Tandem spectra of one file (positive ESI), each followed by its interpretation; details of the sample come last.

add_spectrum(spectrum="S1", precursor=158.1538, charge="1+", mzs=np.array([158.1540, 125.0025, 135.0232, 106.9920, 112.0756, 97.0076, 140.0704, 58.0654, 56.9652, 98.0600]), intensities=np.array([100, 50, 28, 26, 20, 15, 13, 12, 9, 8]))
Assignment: Best ion formula, uncertain: C9H20NO+. May be an in-source fragment. Much of the strong signal is not assigned to this ion. It comes off at 147 s.

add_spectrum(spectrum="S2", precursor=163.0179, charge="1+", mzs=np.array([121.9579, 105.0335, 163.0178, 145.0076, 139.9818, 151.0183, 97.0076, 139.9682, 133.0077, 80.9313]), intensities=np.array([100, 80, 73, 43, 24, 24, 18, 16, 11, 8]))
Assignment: Precursor loses H2O to 145.0076, CH2O to 133.0077. Formula: undetermined. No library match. It comes off at 142 s.

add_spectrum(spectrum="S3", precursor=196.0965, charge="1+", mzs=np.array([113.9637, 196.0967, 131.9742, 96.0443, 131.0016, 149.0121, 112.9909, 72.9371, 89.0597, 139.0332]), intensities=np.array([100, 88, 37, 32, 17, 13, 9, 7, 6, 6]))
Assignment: Small ions: 96.0443 C5H6NO+, 89.0597 C4H9O2+. Formula: undetermined. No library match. It comes off at 142 s.

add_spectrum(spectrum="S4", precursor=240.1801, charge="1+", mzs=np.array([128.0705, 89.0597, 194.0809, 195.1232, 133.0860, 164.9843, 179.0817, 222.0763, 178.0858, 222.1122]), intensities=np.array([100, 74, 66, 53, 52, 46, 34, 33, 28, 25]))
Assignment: The ion is C10H26NO5+. This scan alone may not settle the call. It comes off at 138 s.

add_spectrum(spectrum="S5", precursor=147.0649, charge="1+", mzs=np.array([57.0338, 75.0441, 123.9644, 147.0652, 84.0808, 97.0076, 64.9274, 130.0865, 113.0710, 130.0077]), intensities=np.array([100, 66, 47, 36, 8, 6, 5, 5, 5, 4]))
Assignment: Likely formula C6H10O4 ([M+H]+, ion C6H11O4+). It comes off at 147 s.
Ranked candidates for C6H10O4 [M+H]+: 2-oxopropyl 2-hydroxypropanoate, CC(=O)COC(=O)C(C)O (0.05) | propanoyl propaneperoxoate, CCC(=O)OOC(=O)CC (0.04) | 3-oxopropyl 3-hydroxypropanoate, O=CCCOC(=O)CCO (0.04) | 3-oxopropyl 2-hydroxypropanoate, CC(O)C(=O)OCCC=O (0.03) | not listed (0.84)
Fragment ions: m/z 57.0338 C3H5O+ | m/z 75.0441 C3H7O2+ | m/z 147.0652 C6H11O4+ (precursor)

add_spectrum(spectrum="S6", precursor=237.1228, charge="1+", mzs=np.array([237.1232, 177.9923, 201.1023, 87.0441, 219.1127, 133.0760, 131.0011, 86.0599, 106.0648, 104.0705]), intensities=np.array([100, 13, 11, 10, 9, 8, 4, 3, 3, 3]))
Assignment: The ion is C12H17N2O3+. This scan alone may not settle the call. It comes off at 152 s.
Fragment ions: m/z 86.0599 C4H8NO+ | m/z 87.0441 C4H7O2+ | m/z 104.0705 C4H10NO2+ | m/z 106.0648 C7H8N+ | m/z 133.0760 C8H9N2+ | m/z 201.1023 C12H13N2O+ | m/z 219.1127 C12H15N2O2+ | m/z 237.1232 C12H17N2O3+ (precursor)

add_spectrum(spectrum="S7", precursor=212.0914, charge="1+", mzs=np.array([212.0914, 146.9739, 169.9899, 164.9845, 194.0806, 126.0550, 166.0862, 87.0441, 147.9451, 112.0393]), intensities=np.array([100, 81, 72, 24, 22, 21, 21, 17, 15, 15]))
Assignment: Best ion formula, uncertain: C10H14NO4+. It comes off at 133 s.

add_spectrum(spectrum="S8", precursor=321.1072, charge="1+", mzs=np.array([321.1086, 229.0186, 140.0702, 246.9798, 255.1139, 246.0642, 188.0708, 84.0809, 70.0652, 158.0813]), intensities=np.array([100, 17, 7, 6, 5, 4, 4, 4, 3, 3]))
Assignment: Small ions: 158.0813 C7H12NO3+, 140.0702 C7H10NO2+, 84.0809 C5H10N+, 70.0652 C4H8N+. Formula: undetermined. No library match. It comes off at 141 s.

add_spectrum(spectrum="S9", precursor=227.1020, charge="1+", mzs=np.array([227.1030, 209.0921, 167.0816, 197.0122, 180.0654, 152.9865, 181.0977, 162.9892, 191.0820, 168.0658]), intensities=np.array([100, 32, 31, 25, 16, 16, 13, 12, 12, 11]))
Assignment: Best ion formula, uncertain: C10H15N2O4+. It comes off at 132 s.
Fragment ions: m/z 167.0816 C8H11N2O2+ | m/z 168.0658 C8H10NO3+ | m/z 180.0654 C9H10NO3+ | m/z 181.0977 C9H13N2O2+ | m/z 191.0820 C10H11N2O2+ | m/z 209.0921 C10H13N2O3+ | m/z 227.1030 C10H15N2O4+ (precursor)

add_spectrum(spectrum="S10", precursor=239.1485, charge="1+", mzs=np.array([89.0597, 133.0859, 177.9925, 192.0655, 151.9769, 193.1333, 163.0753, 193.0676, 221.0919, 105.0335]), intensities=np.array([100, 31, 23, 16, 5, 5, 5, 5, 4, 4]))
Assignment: Likely formula C10H22O6 ([M+H]+, ion C10H23O6+). It comes off at 155 s.
Ranked candidates for C10H22O6 [M+H]+: pentaethylene glycol, OCCOCCOCCOCCOCCO (0.35) | not listed (0.65)
Fragment ions: m/z 89.0597 C4H9O2+ | m/z 105.0335 C7H5O+ | m/z 133.0859 C6H13O3+

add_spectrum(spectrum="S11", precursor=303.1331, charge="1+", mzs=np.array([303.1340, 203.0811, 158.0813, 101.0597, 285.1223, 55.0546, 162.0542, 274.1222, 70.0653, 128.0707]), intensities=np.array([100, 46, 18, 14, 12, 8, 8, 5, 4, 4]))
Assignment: Likely 4-[formyl-(6-methoxyquinolin-8-yl)amino]pentanoic acid, COc1cc(N(C=O)C(C)CCC(=O)O)c2ncccc2c1 (C16H18N2O4, [M+H]+). It comes off at 135 s.
Ranked candidates for C16H18N2O4 [M+H]+: 4-[formyl-(6-methoxyquinolin-8-yl)amino]pentanoic acid, COc1cc(N(C=O)C(C)CCC(=O)O)c2ncccc2c1 (0.79) | not listed (0.21)
Fragment ions: m/z 55.0546 C4H7+ | m/z 70.0653 C4H8N+ | m/z 101.0597 C5H9O2+ | m/z 128.0707 C6H10NO2+ | m/z 158.0813 C7H12NO3+ | m/z 162.0542 C9H8NO2+ | m/z 203.0811 C11H11N2O2+ | m/z 285.1223 C16H17N2O3+ | m/z 303.1340 C16H19N2O4+ (precursor)

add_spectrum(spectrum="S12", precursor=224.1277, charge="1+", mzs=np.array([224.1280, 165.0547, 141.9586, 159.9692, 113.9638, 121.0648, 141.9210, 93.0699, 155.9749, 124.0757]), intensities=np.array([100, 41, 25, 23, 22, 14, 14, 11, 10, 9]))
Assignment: Best ion formula, uncertain: C12H18NO3+. This scan alone may not settle the call. It comes off at 148 s.

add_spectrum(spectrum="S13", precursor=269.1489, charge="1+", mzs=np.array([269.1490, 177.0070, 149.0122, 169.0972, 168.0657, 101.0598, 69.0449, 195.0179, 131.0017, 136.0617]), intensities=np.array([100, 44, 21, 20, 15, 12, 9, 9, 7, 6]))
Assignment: Best ion formula, uncertain: C13H21N2O4+. The call may need more than this one scan. It comes off at 138 s.

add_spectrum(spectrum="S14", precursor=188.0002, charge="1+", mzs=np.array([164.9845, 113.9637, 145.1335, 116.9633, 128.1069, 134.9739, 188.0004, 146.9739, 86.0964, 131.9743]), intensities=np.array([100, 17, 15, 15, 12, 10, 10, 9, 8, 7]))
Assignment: Probably not a sample metabolite as such: iron adduct ion, FeC5H10NO3+. It comes off at 150 s.

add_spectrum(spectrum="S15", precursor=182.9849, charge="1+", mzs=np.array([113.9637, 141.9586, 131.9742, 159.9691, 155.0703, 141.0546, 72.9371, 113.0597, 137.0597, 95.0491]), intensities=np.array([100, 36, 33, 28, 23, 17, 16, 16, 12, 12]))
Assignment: Likely inorganic or metal-containing ion. This scan alone may not settle the call. It comes off at 142 s.

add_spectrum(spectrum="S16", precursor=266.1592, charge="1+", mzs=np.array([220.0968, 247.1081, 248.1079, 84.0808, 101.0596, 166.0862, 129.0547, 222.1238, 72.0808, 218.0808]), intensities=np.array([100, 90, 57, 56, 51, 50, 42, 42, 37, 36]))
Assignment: Best ion formula, uncertain: C11H24NO6+. This ion alone may not settle the call. It comes off at 146 s.

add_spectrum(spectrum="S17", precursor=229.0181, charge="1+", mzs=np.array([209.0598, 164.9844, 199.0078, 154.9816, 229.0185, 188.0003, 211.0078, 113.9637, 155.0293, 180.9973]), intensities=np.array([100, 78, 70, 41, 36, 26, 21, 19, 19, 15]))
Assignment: Probably not a sample metabolite as such: iron adduct ion, FeC5H17O4S+. This scan alone may not settle the call. It comes off at 138 s.

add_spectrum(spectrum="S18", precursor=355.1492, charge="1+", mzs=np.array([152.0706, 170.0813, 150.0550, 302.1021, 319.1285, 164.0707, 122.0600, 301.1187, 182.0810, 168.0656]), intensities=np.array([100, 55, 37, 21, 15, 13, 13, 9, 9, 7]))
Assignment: Likely formula C16H22N2O7 ([M+H]+, ion C16H23N2O7+). It comes off at 146 s.
Fragment ions: m/z 122.0600 C7H8NO+ | m/z 150.0550 C8H8NO2+ | m/z 152.0706 C8H10NO2+ | m/z 164.0707 C9H10NO2+ | m/z 168.0656 C8H10NO3+ | m/z 170.0813 C8H12NO3+ | m/z 182.0810 C9H12NO3+ | m/z 301.1187 C16H17N2O4+ | m/z 302.1021 C16H16NO5+ | m/z 319.1285 C16H19N2O5+

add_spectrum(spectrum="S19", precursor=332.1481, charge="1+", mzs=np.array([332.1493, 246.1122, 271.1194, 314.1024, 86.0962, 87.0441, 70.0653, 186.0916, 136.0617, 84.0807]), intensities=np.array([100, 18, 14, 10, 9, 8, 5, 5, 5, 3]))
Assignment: Best ion formula, uncertain: C18H22NO5+. It comes off at 144 s.
Fragment ions: m/z 70.0653 C4H8N+ | m/z 84.0807 C5H10N+ | m/z 86.0962 C5H12N+ | m/z 87.0441 C4H7O2+ | m/z 186.0916 C12H12NO+ | m/z 246.1122 C14H16NO3+ | m/z 271.1194 C16H17NO3+• | m/z 332.1493 C18H22NO5+ (precursor)

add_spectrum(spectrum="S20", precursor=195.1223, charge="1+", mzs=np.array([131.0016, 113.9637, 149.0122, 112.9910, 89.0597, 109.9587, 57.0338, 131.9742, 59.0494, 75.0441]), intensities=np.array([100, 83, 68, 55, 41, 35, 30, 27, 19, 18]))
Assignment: Best ion formula, uncertain: C8H19O5+. Much of the strong signal is not assigned to this ion. It comes off at 144 s.

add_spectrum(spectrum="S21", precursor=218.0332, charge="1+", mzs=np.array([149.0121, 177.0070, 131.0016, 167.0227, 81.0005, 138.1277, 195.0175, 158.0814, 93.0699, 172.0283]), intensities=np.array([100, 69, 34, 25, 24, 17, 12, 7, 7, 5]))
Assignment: Likely metal adduct ion. It comes off at 151 s.

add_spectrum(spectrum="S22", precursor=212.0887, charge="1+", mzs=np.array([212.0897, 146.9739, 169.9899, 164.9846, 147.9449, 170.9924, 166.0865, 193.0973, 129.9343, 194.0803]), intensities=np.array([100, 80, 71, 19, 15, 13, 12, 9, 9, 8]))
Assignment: The ion is C8H15NNaO4+. This ion alone may not settle the call. Much of the strong signal is not assigned to this ion. It comes off at 140 s.

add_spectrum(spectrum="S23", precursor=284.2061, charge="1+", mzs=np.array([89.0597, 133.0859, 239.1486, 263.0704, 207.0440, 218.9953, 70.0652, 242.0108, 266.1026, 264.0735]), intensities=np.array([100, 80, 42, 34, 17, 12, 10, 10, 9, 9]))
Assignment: Likely formula C12H26O6 ([M+NH4]+, ion C12H30NO6+). This scan alone may not settle the call. It comes off at 155 s.
Ranked candidates for C12H26O6 [M+NH4]+: 3,6,9,12,15-Pentaoxaheptadecan-1-ol, CCOCCOCCOCCOCCOCCO (0.49) | not listed (0.51)
Fragment ions: m/z 89.0597 C4H9O2+ | m/z 133.0859 C6H13O3+ | m/z 239.1486 C10H23O6+

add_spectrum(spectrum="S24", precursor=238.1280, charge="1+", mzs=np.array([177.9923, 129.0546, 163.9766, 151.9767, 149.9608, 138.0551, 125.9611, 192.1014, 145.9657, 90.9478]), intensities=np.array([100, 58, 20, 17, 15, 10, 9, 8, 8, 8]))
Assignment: Best ion formula, uncertain: C9H20NO6+. This ion alone may not settle the call. Much of the strong signal is not assigned to this ion. It comes off at 147 s.

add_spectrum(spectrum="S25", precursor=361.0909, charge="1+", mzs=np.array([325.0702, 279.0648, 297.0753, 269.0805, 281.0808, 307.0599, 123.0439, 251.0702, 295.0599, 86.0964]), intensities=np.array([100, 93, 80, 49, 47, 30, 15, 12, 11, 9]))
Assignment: Likely formula C18H16O8 ([M+H]+, ion C18H17O8+). It comes off at 149 s.
Fragment ions: m/z 123.0439 C7H7O2+ | m/z 251.0702 C16H11O3+ | m/z 269.0805 C16H13O4+ | m/z 279.0648 C17H11O4+ | m/z 281.0808 C17H13O4+ | m/z 295.0599 C17H11O5+ | m/z 297.0753 C17H13O5+ | m/z 307.0599 C18H11O5+ | m/z 325.0702 C18H13O6+

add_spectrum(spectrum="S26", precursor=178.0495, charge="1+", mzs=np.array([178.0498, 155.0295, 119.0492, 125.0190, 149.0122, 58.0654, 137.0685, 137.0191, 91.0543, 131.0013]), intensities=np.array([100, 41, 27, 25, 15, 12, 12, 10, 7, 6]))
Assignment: The ion is C9H8NO3+. May be an in-source fragment. It comes off at 145 s.

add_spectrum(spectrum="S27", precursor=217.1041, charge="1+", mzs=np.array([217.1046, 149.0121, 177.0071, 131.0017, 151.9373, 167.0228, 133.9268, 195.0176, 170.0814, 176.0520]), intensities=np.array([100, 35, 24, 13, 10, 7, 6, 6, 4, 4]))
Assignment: Best ion formula, uncertain: C8H18NaO5+. This ion alone may not settle the call. It comes off at 139 s.

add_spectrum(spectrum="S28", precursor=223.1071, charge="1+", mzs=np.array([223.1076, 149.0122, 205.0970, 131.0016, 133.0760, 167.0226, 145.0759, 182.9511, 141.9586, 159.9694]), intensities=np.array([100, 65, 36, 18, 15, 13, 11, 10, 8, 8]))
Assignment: The ion is C11H15N2O3+. This scan alone may not settle the call. It comes off at 137 s.

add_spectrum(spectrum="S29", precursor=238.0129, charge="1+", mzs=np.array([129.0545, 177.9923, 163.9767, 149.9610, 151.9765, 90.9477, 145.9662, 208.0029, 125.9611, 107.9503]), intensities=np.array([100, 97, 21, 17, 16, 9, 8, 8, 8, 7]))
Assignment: Likely inorganic or metal-containing ion. It comes off at 135 s.

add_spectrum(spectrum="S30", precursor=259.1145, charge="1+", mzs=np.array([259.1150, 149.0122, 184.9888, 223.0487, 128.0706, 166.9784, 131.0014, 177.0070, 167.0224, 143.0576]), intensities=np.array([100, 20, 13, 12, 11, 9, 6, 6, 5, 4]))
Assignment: Best ion formula, uncertain: C10H20NaO6+. This ion alone may not settle the call. It comes off at 153 s.

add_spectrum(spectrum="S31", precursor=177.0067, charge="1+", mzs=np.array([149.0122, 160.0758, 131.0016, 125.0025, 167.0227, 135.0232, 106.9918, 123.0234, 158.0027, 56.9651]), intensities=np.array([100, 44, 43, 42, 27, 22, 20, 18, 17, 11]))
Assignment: Probably not a sample metabolite as such: calcium adduct ion, CaC5H8NO2Na+. It comes off at 143 s.

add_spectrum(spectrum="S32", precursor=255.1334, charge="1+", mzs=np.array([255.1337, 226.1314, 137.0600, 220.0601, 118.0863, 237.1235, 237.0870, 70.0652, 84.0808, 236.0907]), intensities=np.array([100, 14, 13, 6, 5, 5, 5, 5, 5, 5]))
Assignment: Best ion formula, uncertain: C12H19N2O4+. This scan alone may not settle the call. It comes off at 140 s.
Ranked candidates for C12H18N2O4 [M+H]+: pyrraline, NC(CCCCn1c(C=O)ccc1CO)C(=O)O (0.38) | not listed (0.62)
Fragment ions: m/z 70.0652 C4H8N+ | m/z 84.0808 C5H10N+ | m/z 118.0863 C5H12NO2+ | m/z 137.0600 C8H9O2+ | m/z 226.1314 C11H18N2O3+• | m/z 237.1235 C12H17N2O3+ | m/z 255.1337 C12H19N2O4+ (precursor)

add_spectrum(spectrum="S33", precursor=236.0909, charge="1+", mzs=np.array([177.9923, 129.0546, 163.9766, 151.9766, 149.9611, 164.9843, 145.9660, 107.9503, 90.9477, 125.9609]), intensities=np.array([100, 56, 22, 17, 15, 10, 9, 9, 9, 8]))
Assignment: Best ion formula, uncertain: C12H14NO4+. This ion alone may not settle the call. Much of the strong signal is not assigned to this ion. It comes off at 139 s.

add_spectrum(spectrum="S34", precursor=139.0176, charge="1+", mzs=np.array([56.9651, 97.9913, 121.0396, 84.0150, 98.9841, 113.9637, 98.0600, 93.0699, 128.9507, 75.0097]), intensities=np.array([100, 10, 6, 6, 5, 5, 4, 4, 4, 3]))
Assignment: Probably not a sample metabolite as such: calcium adduct ion, CaC4H7N2O+. It comes off at 142 s.

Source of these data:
Species: Equus quagga boehmi
Instrument: Q Exactive
Study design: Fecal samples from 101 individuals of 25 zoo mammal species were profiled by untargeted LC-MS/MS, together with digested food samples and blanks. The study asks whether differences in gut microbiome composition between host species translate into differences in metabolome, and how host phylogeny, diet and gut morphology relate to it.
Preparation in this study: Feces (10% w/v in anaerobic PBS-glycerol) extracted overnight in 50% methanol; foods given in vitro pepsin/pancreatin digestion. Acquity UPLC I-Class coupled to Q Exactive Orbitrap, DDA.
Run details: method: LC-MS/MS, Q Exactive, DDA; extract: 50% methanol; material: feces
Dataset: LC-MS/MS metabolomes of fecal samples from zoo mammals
